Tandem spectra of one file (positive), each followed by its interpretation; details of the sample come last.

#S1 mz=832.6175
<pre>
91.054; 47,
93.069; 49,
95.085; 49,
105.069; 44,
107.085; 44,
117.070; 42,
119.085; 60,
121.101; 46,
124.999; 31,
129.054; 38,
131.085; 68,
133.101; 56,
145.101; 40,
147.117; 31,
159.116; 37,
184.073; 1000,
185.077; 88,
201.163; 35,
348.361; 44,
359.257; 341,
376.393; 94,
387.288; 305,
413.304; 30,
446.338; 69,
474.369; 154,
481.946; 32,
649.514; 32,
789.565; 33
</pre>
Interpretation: Ion formula probably C49H87NO7P+. Estimated probability 0.59. Retention 62.2 min.

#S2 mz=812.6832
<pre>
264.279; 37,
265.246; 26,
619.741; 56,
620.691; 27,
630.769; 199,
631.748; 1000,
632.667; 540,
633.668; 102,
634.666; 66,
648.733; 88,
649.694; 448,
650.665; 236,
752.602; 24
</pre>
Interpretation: Ion formula probably C48H95NO6P+. This ion alone may not settle the call. Retention 62.9 min.

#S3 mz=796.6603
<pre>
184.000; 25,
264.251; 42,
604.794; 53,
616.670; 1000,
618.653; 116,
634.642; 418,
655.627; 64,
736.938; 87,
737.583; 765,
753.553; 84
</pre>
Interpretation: Ion formula C47H90NO8+; adduct and structure open. A better scan would help confirm this. Retention 61.9 min.

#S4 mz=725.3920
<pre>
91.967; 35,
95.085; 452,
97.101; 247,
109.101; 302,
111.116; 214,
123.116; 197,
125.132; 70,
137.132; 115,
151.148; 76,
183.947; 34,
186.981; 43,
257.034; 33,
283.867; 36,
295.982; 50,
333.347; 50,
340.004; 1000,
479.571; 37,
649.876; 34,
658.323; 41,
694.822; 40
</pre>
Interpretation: Small ions: 123.116 C9H15+, 111.116 C8H15+, 109.101 C8H13+, 97.101 C7H13+, 95.085 C7H11+. No formula scored well. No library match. Retention 62.4 min.

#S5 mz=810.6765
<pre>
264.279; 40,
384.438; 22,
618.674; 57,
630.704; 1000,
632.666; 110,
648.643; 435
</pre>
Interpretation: C48H92NO8+; most likely C48H91NO8 as [M+H]+. No structure assigned. A better scan would help confirm this. Estimated probability 0.93. Retention 62.8 min.

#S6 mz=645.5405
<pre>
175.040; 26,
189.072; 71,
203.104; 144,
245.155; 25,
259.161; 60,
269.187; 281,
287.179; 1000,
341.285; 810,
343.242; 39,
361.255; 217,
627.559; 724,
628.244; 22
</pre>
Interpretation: Ion formula probably C41H73O5+. A better scan would help confirm this. Retention 61.9 min.

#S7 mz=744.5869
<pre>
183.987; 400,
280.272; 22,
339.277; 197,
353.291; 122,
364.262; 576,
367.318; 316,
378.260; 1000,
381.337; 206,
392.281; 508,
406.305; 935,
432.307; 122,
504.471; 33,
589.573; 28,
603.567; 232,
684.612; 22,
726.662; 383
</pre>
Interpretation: Ion formula probably C42H83NO7P+. Retention 61.7 min.

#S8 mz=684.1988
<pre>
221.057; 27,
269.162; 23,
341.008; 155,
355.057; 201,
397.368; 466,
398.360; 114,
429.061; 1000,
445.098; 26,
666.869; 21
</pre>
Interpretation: Reads as siloxane background ion. A better scan would help confirm this. Estimated probability 0.93. Retention 62.4 min.

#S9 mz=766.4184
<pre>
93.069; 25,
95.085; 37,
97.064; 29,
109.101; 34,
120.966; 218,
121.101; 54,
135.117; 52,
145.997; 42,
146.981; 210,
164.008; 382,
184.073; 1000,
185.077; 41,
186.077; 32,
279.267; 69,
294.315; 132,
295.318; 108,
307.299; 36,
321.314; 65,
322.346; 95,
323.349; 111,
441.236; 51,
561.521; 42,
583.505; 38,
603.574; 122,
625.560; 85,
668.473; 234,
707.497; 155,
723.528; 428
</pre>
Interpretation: Small ions: 135.117 C10H15+, 121.101 C9H13+. No formula scored well. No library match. Retention 62.2 min.

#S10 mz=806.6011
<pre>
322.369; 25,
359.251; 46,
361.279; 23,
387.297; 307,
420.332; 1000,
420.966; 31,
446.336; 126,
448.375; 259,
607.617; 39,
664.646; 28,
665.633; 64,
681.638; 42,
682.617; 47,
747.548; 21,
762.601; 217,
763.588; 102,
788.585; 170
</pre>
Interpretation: Ion formula probably C47H85NO7P+. A better scan would help confirm this. Retention 62.2 min.

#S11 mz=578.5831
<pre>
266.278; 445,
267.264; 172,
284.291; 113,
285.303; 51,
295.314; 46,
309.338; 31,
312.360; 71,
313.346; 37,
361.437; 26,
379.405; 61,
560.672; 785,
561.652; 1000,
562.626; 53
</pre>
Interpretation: Ion formula C38H76NO2+; adduct and structure open. A better scan would help confirm this. Much of the strong signal is not assigned to this ion. Retention 62.3 min.

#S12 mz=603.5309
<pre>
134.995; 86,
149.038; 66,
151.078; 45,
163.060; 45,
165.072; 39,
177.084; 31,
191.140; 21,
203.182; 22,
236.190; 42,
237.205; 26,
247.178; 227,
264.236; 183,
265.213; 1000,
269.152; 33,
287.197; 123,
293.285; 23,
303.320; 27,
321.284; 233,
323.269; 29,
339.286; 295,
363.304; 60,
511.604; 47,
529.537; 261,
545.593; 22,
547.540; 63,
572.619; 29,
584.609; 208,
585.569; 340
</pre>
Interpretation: Ion formula probably C39H71O4+. Retention 61.8 min.

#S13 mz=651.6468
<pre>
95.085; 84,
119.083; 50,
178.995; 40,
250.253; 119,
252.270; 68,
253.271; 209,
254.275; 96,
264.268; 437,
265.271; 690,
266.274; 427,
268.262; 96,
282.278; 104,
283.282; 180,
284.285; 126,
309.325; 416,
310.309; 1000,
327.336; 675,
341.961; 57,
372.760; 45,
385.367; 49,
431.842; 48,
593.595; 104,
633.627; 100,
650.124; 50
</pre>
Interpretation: Reads as inorganic or metal-containing ion. A better scan would help confirm this. Estimated probability 0.78. Retention 62.9 min.

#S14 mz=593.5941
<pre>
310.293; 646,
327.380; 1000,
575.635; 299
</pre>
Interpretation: Ion formula probably C38H77N2O2+. A better scan would help confirm this. Much of the strong signal is not assigned to this ion. Retention 62.8 min.

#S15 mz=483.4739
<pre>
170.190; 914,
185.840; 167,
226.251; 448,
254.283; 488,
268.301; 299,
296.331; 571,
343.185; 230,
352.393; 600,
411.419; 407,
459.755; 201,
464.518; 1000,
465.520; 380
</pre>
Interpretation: Ion formula C31H63O3+; adduct and structure open. A better scan would help confirm this. Retention 62.9 min.

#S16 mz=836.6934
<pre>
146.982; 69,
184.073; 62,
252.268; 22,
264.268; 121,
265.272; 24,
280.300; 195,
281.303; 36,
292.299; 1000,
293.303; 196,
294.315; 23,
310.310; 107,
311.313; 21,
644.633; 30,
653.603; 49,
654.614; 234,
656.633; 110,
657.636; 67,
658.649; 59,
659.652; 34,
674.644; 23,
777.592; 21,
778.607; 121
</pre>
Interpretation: Neutral losses: C6H12O6 to 656.633. A weak lead: HexCer 44:3;O2, C50H93NO8, [M+H]+. Estimated probability 0.62. Retention 62.7 min.

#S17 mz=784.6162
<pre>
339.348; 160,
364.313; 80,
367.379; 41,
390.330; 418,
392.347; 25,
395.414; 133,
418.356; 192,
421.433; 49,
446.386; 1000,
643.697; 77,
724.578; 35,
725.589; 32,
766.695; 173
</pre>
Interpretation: A weak lead: PE O-40:3, C45H86NO7P, [M+H]+. A better scan would help confirm this. Estimated probability 0.69. Retention 63.1 min.

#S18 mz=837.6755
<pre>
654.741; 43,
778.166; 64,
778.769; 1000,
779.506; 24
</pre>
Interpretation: Ion formula C47H95N2NaO6P+; adduct and structure open. A better scan would help confirm this. Much of the strong signal is not assigned to this ion. Retention 61.9 min.

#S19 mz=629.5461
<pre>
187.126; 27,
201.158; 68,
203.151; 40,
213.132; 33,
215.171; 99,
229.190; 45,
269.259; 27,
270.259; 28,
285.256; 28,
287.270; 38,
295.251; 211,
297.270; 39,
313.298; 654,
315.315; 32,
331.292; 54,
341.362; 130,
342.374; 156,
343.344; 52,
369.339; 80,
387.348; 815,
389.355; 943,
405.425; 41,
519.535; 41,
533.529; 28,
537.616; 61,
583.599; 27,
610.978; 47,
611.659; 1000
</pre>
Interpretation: Ion formula C41H73O4+; adduct and structure open. A better scan would help confirm this. Much of the strong signal is not assigned to this ion. Retention 62.0 min.

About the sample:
Source: Homo sapiens
Mass spectrometer: LTQ Orbitrap Velos
Preparation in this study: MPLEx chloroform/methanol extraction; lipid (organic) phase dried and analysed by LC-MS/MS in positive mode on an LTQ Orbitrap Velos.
Time: 7 hours
Material: Calu-3 2B4 cells
Treatment: mock infection
Method: lipidomics, positive mode
Dataset: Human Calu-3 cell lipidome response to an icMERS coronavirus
